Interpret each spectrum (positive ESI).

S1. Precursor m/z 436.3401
strong (>30%): 95.0855 [C7H11+] 97.1006 [C7H13+] 113.0595 [C6H9O2+] 123.1163 [C9H15+] 149.0226 [C8H5O3+] 151.1477 [C11H19+] 343.0014 418.3653
medium (5-30%): 106.0793 110.1042 111.1166 [C8H15+] 114.9479 122.0687 140.1072 237.1540 315.2171 336.2216 418.4004
Call: Ion formula probably C26H46NO4+. (p = 0.87). RT = 33.4 min

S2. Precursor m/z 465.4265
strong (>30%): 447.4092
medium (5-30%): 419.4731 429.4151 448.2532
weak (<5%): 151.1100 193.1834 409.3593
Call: Composition C30H57O3+; not identified further. This scan alone may not settle the call. RT = 33.4 min

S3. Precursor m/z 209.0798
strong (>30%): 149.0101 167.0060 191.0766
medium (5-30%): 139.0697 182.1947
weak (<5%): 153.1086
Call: Ion formula probably C11H13O4+. This scan alone may not settle the call. Some main peaks are unassigned, so the spectrum may be mixed. RT = 33.5 min

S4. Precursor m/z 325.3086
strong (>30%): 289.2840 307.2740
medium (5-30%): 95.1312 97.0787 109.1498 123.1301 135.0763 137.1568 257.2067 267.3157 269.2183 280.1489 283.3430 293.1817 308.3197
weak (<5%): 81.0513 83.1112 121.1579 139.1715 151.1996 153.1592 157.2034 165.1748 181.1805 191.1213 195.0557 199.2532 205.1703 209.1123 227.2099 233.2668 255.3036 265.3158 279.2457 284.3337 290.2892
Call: Composition C21H41O2+; not identified further. This scan alone may not settle the call. RT = 33.6 min

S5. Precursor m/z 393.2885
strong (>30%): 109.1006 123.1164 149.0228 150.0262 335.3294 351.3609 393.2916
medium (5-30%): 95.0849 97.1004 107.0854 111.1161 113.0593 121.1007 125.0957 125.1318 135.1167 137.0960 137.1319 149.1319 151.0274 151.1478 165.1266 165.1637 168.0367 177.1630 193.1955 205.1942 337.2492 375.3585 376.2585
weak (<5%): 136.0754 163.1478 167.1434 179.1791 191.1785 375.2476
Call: Fragments with one fitting formula: 165.1637 C12H21+, 165.1266 C11H17O+, 151.1478 C11H19+, 149.1319 C11H17+, 137.1319 C10H17+, 137.0960 C9H13O+, 135.1167 C10H15+, 125.1318 C9H17+, 125.0957 C8H13O+, 123.1164 C9H15+, 121.1007 C9H13+, 113.0593 C6H9O2+, 111.1161 C8H15+, 109.1006 C8H13+, 107.0854 C8H11+, 97.1004 C7H13+, 95.0849 C7H11+. No confident formula. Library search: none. RT = 33.6 min

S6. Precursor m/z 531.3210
strong (>30%): 363.1647 419.1966 [C23H32O5P+]
medium (5-30%): 213.0306 [C9H10O4P+] 292.2012 307.1084 [C16H20O4P+] 475.2585 [C27H40O5P+ (C4H8 lost)] 512.4189
weak (<5%): 269.0927 293.2040 307.0720 [C15H16O5P+] 513.4224 516.4004
Call: Ion formula probably C31H48O5P+. (p = 0.62). RT = 33.7 min

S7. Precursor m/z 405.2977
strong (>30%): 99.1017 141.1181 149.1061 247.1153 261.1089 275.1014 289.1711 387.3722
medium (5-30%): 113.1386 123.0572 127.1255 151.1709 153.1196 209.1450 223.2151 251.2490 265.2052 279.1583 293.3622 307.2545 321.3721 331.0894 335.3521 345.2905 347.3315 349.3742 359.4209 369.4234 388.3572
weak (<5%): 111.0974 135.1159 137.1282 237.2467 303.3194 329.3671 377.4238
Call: Composition C25H41O4+; not identified further. This scan alone may not settle the call. Some main peaks are unassigned, so the spectrum may be mixed. RT = 33.7 min

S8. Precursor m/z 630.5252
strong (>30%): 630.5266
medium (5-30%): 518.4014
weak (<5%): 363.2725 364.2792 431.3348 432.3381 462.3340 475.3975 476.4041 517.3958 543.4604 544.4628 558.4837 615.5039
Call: Tentative formulas, best first: C36H72NO7+ (77% of fragment height). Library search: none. RT = 33.8 min

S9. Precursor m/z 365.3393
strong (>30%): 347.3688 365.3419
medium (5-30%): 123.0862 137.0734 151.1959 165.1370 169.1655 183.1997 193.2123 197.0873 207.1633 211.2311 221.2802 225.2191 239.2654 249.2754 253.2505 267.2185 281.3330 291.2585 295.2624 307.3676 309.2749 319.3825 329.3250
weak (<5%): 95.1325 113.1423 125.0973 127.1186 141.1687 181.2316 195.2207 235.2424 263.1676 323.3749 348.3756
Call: Composition C24H45O2+; not identified further. This scan alone may not settle the call. Some main peaks are unassigned, so the spectrum may be mixed. RT = 33.9 min

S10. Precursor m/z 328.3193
strong (>30%): 328.3199 [C20H42NO2+ (precursor)]
medium (5-30%): 298.3094 [C19H40NO+ (CH2O lost)]
weak (<5%): 270.3151 [C18H40N+ (C2H2O2 lost)] 280.2993 [C19H38N+ (CH4O2 lost)] 310.3094 [C20H40NO+ (H2O lost)]
Call: Ion C20H42NO2+, likely [M+H]+ of C20H41NO2; structure open. (p = 0.90). RT = 33.9 min.
Possible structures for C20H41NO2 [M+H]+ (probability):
NAE 18:0, CCCCCCCCCCCCCCCCCC(=O)NCCO: 0.42
N,N-Dimethylsphingosine, CCCCCCCCCCCCCC=CC(O)C(CO)N(C)C: 0.03
not listed: 0.55

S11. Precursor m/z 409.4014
strong (>30%): 95.0850 [C7H11+] 97.1006 [C7H13+] 109.1007 [C8H13+] 111.1163 [C8H15+] 123.1164 [C9H15+] 137.1321 [C10H17+] 353.2597
medium (5-30%): 99.0797 [C6H11O+] 99.0916 107.0850 [C8H11+] 111.0802 [C7H11O+] 121.1005 [C9H13+] 125.1321 [C9H17+] 127.1110 [C8H15O+] 135.1168 [C10H15+] 139.1108 [C9H15O+] 149.1321 [C11H17+] 151.1476 [C11H19+] 163.1478 [C12H19+] 165.1629 [C12H21+] 177.1636 [C13H21+] 191.1785 [C14H23+] 193.1953 [C14H25+] 297.2015
weak (<5%): 93.0698 107.0110 113.0956 [C7H13O+] 119.0855 125.0581 125.0956 [C8H13O+] 139.0767 140.1422 141.1268 143.1209 150.8841 179.1780 [C13H23+]
Call: Ion C27H53O2+, likely [M+H]+ of C27H52O2; structure open. (p = 0.91). RT = 34.0 min

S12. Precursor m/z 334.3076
strong (>30%): 334.3093 [C22H40NO+ (precursor)]
medium (5-30%): 95.0850 [C7H11+] 97.0642 [C6H9O+] 97.1006 [C7H13+] 107.0850 [C8H11+] 109.1007 [C8H13+] 111.1163 [C8H15+] 121.1007 [C9H13+] 123.1164 [C9H15+] 125.0957 [C8H13O+] 135.1163 [C10H15+] 137.1320 [C10H17+] 139.1114 [C9H15O+] 149.1322 [C11H17+] 151.1478 [C11H19+] 163.1476 [C12H19+] 165.1632 [C12H21+] 167.1427 [C11H19O+] 191.1787 [C14H23+] 317.3197
weak (<5%): 111.0804 [C7H11O+] 113.0951 [C7H13O+] 123.0807 [C8H11O+] 125.0586 125.1322 [C9H17+] 153.1261 [C10H17O+] 177.1630 [C13H21+] 181.1577 [C12H21O+] 191.1375 205.1931 209.1889 [C14H25O+] 223.2069 233.2248 [C17H29+] 265.2500 291.2999 317.2798
Call: Ion formula probably C22H40NO+. (p = 0.79). RT = 34.0 min

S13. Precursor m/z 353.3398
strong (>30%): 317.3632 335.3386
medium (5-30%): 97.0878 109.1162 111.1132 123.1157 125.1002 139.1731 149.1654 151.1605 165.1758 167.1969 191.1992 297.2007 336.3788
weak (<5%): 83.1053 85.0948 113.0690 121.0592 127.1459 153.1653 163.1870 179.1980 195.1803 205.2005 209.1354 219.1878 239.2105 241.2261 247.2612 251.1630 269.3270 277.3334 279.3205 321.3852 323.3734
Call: Composition C23H45O2+; not identified further. This scan alone may not settle the call. Some main peaks are unassigned, so the spectrum may be mixed. RT = 34.1 min

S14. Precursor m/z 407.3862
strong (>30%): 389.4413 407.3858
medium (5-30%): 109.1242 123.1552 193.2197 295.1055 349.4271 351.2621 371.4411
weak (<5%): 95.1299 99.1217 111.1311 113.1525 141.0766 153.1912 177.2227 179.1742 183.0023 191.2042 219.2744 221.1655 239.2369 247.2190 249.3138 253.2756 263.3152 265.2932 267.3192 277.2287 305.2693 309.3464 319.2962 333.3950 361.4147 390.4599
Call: Composition C27H51O2+; not identified further. This scan alone may not settle the call. Some main peaks are unassigned, so the spectrum may be mixed. RT = 34.5 min

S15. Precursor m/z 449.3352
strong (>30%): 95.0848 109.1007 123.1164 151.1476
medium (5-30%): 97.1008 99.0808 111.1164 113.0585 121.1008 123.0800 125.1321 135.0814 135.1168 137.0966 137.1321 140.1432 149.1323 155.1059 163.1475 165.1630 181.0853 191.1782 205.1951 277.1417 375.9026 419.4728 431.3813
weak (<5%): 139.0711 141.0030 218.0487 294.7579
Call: Tentative formulas, best first: C26H45N2O4+ (85% of fragment height). If right, neutral C26H44N2O4, [M+H]+. If C26H45N2O4+: peaks explained: 277.1417 C16H21O4+, 205.1951 C15H25+, 191.1782 C14H23+, 181.0853 C10H13O3+, 165.1630 C12H21+, 163.1475 C12H19+, 155.1059 C9H15O2+, 151.1476 C11H19+, 149.1323 C11H17+, 140.1432 C9H18N+, 139.0711 C3H11N2O4+, 137.1321 C10H17+, 135.1168 C10H15+, 125.1321 C9H17+, 123.1164 C9H15+, 123.0800 C8H11O+, 121.1008 C9H13+, 113.0585 C6H9O2+, 111.1164 C8H15+, 109.1007 C8H13+, 99.0808 C6H11O+, 97.1008 C7H13+, 95.0848 C7H11+. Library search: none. RT = 34.6 min

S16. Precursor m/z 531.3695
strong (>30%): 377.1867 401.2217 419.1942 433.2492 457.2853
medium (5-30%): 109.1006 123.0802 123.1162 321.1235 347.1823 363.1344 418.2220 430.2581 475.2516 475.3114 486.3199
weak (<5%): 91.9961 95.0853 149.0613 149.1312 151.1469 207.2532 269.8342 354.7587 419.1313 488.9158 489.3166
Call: Fragments with one fitting formula: 123.1162 C9H15+, 123.0802 C8H11O+, 109.1006 C8H13+. No confident formula. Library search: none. RT = 34.7 min

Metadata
Organism or sample type: Homo sapiens
MS platform: LTQ Orbitrap Velos
Sample metadata: treatment: icMERS-CoV infection; time: 24 h; extract: MPLEx chloroform phase (lipids); material: primary human microvascular endothelial cells; method: lipidomics, positive mode, HSS T3 column, LTQ Orbitrap Velos
Data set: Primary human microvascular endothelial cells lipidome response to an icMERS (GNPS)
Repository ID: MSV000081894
